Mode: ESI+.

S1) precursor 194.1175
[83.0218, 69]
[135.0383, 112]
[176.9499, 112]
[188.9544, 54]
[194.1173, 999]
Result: Ion formula probably C11H16NO2+. tR 535 s.

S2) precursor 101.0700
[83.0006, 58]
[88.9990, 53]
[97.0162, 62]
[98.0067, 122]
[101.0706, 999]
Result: Ion formula probably C4H9N2O+. This scan alone may not settle the call. tR 557 s.

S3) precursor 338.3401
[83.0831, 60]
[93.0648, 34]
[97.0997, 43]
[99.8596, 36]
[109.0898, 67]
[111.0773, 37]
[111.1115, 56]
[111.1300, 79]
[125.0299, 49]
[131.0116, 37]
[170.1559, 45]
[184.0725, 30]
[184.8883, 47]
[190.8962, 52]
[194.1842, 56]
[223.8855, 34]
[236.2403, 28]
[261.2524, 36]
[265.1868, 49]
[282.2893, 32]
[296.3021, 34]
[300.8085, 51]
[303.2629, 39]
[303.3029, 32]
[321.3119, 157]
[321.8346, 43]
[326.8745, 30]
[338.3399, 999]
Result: Losses from the precursor: NH3 to 321.3119, H2O + NH3 to 303.3029. Ion formula probably C22H44NO+. tR 561 s.

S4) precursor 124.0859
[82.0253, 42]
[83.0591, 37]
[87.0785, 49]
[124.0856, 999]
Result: Ion formula probably C6H10N3+. This scan alone may not settle the call. tR 523 s.

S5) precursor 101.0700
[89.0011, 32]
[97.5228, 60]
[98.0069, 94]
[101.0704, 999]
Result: Ion formula probably C4H9N2O+. This scan alone may not settle the call. tR 560 s.

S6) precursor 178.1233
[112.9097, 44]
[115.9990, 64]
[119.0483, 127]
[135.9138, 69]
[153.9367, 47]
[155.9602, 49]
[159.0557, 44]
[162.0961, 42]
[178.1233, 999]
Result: Ion formula C11H16NO+; adduct and structure open. This scan alone may not settle the call. tR 479 s.

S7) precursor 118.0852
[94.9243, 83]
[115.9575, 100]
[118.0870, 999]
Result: Ion formula C5H12NO2+; adduct and structure open. This scan alone may not settle the call. tR 517 s.

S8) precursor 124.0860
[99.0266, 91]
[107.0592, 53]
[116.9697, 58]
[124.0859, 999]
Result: Losses from the precursor: NH3 to 107.0592. Ion formula C6H10N3+; adduct and structure open. This scan alone may not settle the call. tR 490 s.

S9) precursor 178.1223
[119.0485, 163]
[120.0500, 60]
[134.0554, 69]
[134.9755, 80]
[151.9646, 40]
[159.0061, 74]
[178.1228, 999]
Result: Losses from the precursor: C3H9N to 119.0485. Ion formula probably C11H16NO+. tR 512 s.

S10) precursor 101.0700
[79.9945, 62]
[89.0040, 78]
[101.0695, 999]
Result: Ion formula probably C4H9N2O+. This scan alone may not settle the call. tR 571 s.

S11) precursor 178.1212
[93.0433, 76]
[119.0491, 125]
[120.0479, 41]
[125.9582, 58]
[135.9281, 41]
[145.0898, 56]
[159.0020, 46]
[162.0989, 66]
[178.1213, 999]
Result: Ion formula probably C11H16NO+. This scan alone may not settle the call. tR 575 s.

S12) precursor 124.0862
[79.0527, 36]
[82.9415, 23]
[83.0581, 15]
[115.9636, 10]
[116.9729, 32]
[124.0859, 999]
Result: Ion formula probably C6H10N3+. tR 589 s.

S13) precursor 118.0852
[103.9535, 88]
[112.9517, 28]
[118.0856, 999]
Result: Ion formula probably C5H12NO2+. This scan alone may not settle the call. tR 548 s.

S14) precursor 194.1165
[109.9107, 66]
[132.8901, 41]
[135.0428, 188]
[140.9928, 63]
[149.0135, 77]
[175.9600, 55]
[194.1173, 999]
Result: Losses from the precursor: C3H9N to 135.0428. Ion formula probably C11H16NO2+. tR 470 s.

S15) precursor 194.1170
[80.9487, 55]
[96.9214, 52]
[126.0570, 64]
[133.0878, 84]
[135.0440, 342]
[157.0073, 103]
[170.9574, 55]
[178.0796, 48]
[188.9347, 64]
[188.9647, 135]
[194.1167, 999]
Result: Losses from the precursor: C3H9N to 135.0440. Ion C11H16NO2+, likely [M+H]+ of C11H15NO2; structure open. tR 502 s.

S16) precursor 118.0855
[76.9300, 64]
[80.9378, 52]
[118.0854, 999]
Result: Ion formula C5H12NO2+; adduct and structure open. This scan alone may not settle the call. tR 485 s.

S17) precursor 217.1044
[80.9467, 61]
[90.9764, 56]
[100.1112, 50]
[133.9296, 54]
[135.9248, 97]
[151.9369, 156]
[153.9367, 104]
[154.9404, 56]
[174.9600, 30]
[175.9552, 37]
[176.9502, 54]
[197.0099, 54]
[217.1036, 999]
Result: Reads as inorganic or metal-containing ion. tR 536 s.

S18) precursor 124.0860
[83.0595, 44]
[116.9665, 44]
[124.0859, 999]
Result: Ion formula probably C6H10N3+. This scan alone may not settle the call. tR 561 s.

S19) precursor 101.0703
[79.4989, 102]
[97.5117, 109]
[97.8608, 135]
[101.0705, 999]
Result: Ion formula probably C4H9N2O+. This scan alone may not settle the call. tR 497 s.

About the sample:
Source: Mus musculus
Mass spectrometer: maXis
Health: autism spectrum disorder model
Data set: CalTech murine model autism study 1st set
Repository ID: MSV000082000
